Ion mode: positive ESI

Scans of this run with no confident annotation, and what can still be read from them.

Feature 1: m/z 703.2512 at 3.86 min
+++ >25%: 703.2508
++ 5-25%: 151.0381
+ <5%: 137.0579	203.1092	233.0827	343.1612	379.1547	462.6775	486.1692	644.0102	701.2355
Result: Tentative composition C40H40NaO10+. A better scan would help confirm this. Confidence 0.69.
Candidates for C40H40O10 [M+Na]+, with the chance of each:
- Ramonanin B, (rel)-, C=C1C(c2ccc(O)c(OC)c2)OC(c2ccc(O)c(OC)c2)C12CCC1=C(C2)C(c2ccc(O)c(OC)c2)OC1c1ccc(O)c(OC)c1 27%
- C=C1C(c2ccc(O)c(OC)c2)OC(c2ccc(O)c(OC)c2)C12CCC1=C(C2)C(c2ccc(O)c(CO)c2)OC1c1ccc(O)c(CO)c1 3%
- not listed 70%
Assigned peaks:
- m/z 703.2508 precursor
- m/z 486.1692 C29H26O7+•
- m/z 379.1547 C23H23O5+
- m/z 343.1612 C13H27O10+
- m/z 151.0381 C8H7O3+
- m/z 137.0579 C6H10NaO2+

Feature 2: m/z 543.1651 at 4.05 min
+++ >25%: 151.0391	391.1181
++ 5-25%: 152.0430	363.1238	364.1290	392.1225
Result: Tentative composition C31H27O9+. Confidence 0.53.
Assigned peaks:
- m/z 391.1181 C23H19O6+
- m/z 363.1238 C22H19O5+
- m/z 151.0391 C8H7O3+

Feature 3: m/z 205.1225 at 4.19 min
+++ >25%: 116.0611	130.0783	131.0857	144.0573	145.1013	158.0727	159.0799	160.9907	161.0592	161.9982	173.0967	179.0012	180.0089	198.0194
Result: Tentative composition C13H17O2+. Confidence 0.89.
Assigned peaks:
- m/z 173.0967 C12H13O+
- m/z 161.0592 C10H9O2+
- m/z 159.0799 C11H11O+
- m/z 158.0727 C11H10O+•
- m/z 145.1013 C11H13+
- m/z 144.0573 C10H8O+•
- m/z 131.0857 C10H11+
- m/z 130.0783 C10H10+•
- m/z 116.0611 C9H8+•

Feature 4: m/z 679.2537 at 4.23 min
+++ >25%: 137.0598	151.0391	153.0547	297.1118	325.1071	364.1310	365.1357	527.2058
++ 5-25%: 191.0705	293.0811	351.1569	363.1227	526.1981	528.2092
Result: Tentative formulas, best first: C26H44N2NaO17+ (100% of fragment height). Fragments with one fitting formula: 153.0547 C8H9O3+, 137.0598 C8H9O2+.

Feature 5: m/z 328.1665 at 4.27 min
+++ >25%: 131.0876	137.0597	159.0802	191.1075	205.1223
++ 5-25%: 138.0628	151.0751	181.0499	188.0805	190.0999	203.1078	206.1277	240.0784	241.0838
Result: Tentative formulas, best first: C18H22N3O3+ (48% of fragment height).

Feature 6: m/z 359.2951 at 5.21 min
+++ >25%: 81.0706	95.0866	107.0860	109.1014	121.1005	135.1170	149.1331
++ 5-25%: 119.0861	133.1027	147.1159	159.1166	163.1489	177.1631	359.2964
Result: [M+H-H2O]+ of C24H40O3; best candidate, uncertain: Lithocholic acid, CC(CCC(=O)O)C1CCC2C3CCC4CC(O)CCC4(C)C3CCC12C. Class: Steroids and steroid derivatives. Confidence 0.59.
Candidates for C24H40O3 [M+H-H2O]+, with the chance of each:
- Lithocholic acid, CC(CCC(=O)O)C1CCC2C3CCC4CC(O)CCC4(C)C3CCC12C 59%
- CC(CCC(=O)O)C1CCC2C3CCC4CCCC(O)C4(C)C3CCC12C 4%
- 7alpha-Hydroxy-5beta-cholan-24-oic Acid, CC(CCC(=O)O)C1CCC2C3C(O)CC4CCCCC4(C)C3CCC12C 3%
- not listed 34%
Assigned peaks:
- m/z 359.2964 precursor
- m/z 177.1631 C13H21+
- m/z 163.1489 C12H19+
- m/z 159.1166 C12H15+
- m/z 149.1331 C11H17+
- m/z 147.1159 C11H15+
- m/z 135.1170 C10H15+
- m/z 121.1005 C9H13+
- m/z 119.0861 C9H11+
- m/z 109.1014 C8H13+
- m/z 107.0860 C8H11+
- m/z 81.0706 C6H9+

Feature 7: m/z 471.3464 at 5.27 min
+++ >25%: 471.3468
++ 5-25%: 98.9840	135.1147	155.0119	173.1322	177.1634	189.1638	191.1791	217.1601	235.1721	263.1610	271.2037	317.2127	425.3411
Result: Ion formula C30H47O4+; adduct and structure open. A better scan would help confirm this.

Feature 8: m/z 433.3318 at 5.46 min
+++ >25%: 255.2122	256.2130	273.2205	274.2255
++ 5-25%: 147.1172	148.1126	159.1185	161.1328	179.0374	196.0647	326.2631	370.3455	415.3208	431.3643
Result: Ion formula C27H45O4+; adduct and structure open. A better scan would help confirm this.

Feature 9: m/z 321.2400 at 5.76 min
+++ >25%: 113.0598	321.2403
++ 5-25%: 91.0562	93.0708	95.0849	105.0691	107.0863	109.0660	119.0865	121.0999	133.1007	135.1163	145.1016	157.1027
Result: Tentative composition C18H34NaO3+. A better scan would help confirm this. Confidence 0.89.
Assigned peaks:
- m/z 321.2403 precursor
- m/z 145.1016 C11H13+
- m/z 135.1163 C10H15+
- m/z 133.1007 C10H13+
- m/z 119.0865 C9H11+
- m/z 113.0598 C6H9O2+
- m/z 107.0863 C8H11+
- m/z 105.0691 C8H9+
- m/z 95.0849 C7H11+
- m/z 93.0708 C7H9+

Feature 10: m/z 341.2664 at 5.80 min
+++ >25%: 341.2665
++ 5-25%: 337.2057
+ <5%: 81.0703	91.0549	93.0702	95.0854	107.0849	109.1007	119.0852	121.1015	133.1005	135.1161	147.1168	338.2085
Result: Fragments with one fitting formula: 121.1015 C9H13+, 119.0852 C9H11+, 109.1007 C8H13+, 95.0854 C7H11+, 93.0702 C7H9+, 81.0703 C6H9+.

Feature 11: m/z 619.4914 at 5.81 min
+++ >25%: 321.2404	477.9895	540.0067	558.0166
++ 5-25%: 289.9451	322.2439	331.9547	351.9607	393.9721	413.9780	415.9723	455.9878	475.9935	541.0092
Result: Ion formula C36H68NaO6+; adduct and structure open. Much of the strong signal is not assigned to this ion.

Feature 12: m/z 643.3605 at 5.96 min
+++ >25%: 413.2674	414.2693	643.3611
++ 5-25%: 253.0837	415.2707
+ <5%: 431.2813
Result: C38H52NaO7+; most likely C38H52O7 as [M+Na]+. No structure assigned. Confidence 0.71.
Assigned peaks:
- m/z 643.3611 precursor
- m/z 253.0837 C14H14NaO3+

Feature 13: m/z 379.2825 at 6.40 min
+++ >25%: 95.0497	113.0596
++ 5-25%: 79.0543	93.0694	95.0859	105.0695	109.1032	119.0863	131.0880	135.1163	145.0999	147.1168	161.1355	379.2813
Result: Tentative composition C23H39O4+. Confidence 0.71.
Candidates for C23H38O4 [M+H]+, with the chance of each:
- Persenone A, CCCCCC=CCC=CCCCCCC=CC(=O)CC(O)COC(C)=O 49%
- not listed 51%
Assigned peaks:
- m/z 379.2813 precursor
- m/z 147.1168 C11H15+
- m/z 135.1163 C10H15+
- m/z 119.0863 C9H11+
- m/z 113.0596 C6H9O2+
- m/z 105.0695 C8H9+
- m/z 95.0859 C7H11+
- m/z 95.0497 C6H7O+
- m/z 93.0694 C7H9+
- m/z 79.0543 C6H7+

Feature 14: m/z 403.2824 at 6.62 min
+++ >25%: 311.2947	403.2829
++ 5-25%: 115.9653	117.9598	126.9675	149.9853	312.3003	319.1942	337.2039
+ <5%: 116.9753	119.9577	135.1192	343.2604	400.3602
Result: Ion formula C23H40NaO4+; adduct and structure open. A better scan would help confirm this.

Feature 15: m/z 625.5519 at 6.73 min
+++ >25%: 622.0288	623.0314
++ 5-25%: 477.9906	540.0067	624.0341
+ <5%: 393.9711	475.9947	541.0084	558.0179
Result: Ion formula C37H73N2O5+; adduct and structure open. Much of the strong signal is not assigned to this ion.

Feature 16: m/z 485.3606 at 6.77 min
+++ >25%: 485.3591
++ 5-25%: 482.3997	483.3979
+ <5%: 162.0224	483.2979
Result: Ion formula C29H50NaO4+; adduct and structure open. Another ion of the same compound would help confirm this.

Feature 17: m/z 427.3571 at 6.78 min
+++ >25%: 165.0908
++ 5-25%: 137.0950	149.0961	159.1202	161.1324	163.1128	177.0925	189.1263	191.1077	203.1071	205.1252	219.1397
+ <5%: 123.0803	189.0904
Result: C29H47O2+; most likely C29H46O2 as [M+H]+. No structure assigned. Class: Prenol lipids. A better scan would help confirm this. Confidence 0.79.
Candidates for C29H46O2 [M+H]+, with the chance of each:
- CC(C)=CCCC(C)=CCCC(C)CCCC1(C)CCc2c(C)c(O)c(C)c(C)c2O1 12%
- not listed 88%
Assigned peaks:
- m/z 203.1071 C13H15O2+
- m/z 189.0904 C12H13O2+
- m/z 165.0908 C10H13O2+
- m/z 163.1128 C11H15O+
- m/z 161.1324 C12H17+
- m/z 149.0961 C10H13O+
- m/z 123.0803 C8H11O+

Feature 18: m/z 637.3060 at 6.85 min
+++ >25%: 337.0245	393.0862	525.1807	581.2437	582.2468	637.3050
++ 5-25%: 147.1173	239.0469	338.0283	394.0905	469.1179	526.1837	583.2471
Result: Tentative composition C33H51O8P2+. Confidence 0.58.
Candidates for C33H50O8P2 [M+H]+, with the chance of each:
- CC(C)(C)c1ccc(OP2(=O)OCC3(CO2)COP(=O)(Oc2ccc(C(C)(C)C)cc2C(C)(C)C)OC3)c(C(C)(C)C)c1 47%
- not listed 53%
Assigned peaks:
- m/z 637.3050 precursor
- m/z 581.2437 C29H43O8P2+
- m/z 525.1807 C25H35O8P2+
- m/z 469.1179 C21H27O8P2+
- m/z 393.0862 C15H23O8P2+
- m/z 337.0245 C11H15O8P2+
- m/z 239.0469 C11H12O4P+
- m/z 147.1173 C11H15+

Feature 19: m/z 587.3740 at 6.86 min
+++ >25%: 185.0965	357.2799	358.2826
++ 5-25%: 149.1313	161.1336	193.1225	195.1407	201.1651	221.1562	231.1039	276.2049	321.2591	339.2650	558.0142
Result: Tentative composition C38H51O5+. Another ion of the same compound would help confirm this. Confidence 0.80.
Assigned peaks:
- m/z 357.2799 C24H37O2+
- m/z 193.1225 C12H17O2+
- m/z 185.0965 C13H13O+

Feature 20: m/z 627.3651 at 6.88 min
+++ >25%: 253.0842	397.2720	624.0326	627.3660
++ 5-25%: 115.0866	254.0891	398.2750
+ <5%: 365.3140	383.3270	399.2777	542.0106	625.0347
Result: Tentative composition C38H52NaO6+. Confidence 0.53.
Assigned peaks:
- m/z 627.3660 precursor
- m/z 397.2720 C24H38NaO3+
- m/z 253.0842 C14H14NaO3+

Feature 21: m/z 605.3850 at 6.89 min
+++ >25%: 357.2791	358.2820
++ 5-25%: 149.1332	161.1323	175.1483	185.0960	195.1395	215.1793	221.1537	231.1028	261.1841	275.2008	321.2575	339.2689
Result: C38H53O6+; most likely C38H52O6 as [M+H]+. No structure assigned. Confidence 0.86.
Candidates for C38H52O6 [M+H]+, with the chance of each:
- COc1ccc2cc(C(C)C(=O)OC3CCC4(C)C(CCC5C4CC(O)C4(C)C(C(C)CCC(=O)O)CCC54)C3)ccc2c1 (in silico) 17%
- not listed 83%
Assigned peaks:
- m/z 357.2791 C24H37O2+
- m/z 339.2689 C24H35O+
- m/z 321.2575 C24H33+
- m/z 275.2008 C18H27O2+
- m/z 261.1841 C17H25O2+
- m/z 221.1537 C14H21O2+
- m/z 215.1793 C16H23+
- m/z 185.0960 C13H13O+
- m/z 175.1483 C13H19+
- m/z 161.1323 C12H17+
- m/z 149.1332 C11H17+

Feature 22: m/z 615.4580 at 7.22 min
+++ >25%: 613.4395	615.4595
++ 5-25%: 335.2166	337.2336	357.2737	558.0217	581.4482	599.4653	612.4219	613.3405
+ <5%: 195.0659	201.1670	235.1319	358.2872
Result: Tentative composition C36H64NaO6+. A better scan would help confirm this.

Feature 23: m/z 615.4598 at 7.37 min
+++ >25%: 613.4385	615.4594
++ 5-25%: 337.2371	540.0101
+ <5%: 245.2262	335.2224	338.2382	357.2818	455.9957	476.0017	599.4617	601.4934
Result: Tentative composition C36H64NaO6+. A better scan would help confirm this.

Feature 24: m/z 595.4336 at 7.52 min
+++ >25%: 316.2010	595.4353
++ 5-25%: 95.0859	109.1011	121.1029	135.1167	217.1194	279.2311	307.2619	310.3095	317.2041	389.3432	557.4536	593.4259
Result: Tentative composition C36H60NaO5+. Another ion of the same compound would help confirm this.

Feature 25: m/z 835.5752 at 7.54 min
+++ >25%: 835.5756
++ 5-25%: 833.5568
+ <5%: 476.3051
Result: Ion formula C42H84NaO14+; adduct and structure open. Another ion of the same compound would help confirm this.

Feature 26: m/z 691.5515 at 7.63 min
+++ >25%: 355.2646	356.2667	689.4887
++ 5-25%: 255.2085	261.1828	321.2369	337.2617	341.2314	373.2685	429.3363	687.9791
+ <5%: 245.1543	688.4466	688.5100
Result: Tentative composition C42H75O7+. A better scan would help confirm this.

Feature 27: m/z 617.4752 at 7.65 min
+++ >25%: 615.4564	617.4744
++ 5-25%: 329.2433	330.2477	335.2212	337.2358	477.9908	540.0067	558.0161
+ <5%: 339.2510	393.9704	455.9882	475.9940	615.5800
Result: Tentative composition C36H66NaO6+. A better scan would help confirm this.

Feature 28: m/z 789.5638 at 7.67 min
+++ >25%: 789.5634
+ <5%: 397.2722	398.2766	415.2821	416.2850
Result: [M+Na]+ of C48H78O7; probably CC(CCC(=O)O)C1CCC2C3C(O)CC4CC(OC(=O)CCC(C)C5CCC6C7CCC8CC(O)CCC8(C)C7CC(O)C56C)CCC4(C)C3CCC12C or a near isomer. Class: Steroids and steroid derivatives. Confidence 0.84.
Candidates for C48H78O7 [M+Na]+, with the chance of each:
- CC(CCC(=O)O)C1CCC2C3C(O)CC4CC(OC(=O)CCC(C)C5CCC6C7CCC8CC(O)CCC8(C)C7CC(O)C56C)CCC4(C)C3CCC12C 18%
- CC(CCC(=O)OC1CCC2(C)C(CCC3C2CC(O)C2(C)C(C(C)CCC(=O)O)CCC32)C1)C1CCC2C3CCC4CC(O)CCC4(C)C3CC(O)C12C 10%
- CC(CCC(=O)OC1CCC2(C)C(C1)CC(O)C1C2CCC2(C)C(C(C)CCC(=O)O)CCC12)C1CCC2C3C(O)CC4CC(O)CCC4(C)C3CCC12C 7%
- CC(CCC(=O)OC1CC2CC(O)CCC2(C)C2CCC3(C)C(C(C)CCC(=O)O)CCC3C12)C1CCC2C3C(O)CC4CC(O)CCC4(C)C3CCC12C 4%
- CC(CCC(=O)OC1CCC2(C)C(CCC3C2CC(O)C2(C)C(C(C)CCC(=O)O)CCC32)C1)C1CCC2C3C(O)CC4CC(O)CCC4(C)C3CCC12C 3%
- not listed 58%
Assigned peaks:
- m/z 789.5634 precursor
- m/z 415.2821 C24H40NaO4+
- m/z 397.2722 C24H38NaO3+

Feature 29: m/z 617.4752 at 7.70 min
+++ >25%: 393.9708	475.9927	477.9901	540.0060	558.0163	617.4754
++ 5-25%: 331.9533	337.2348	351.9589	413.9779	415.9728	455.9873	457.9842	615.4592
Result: Tentative composition C36H66NaO6+. A better scan would help confirm this. Much of the strong signal is not assigned to this ion.
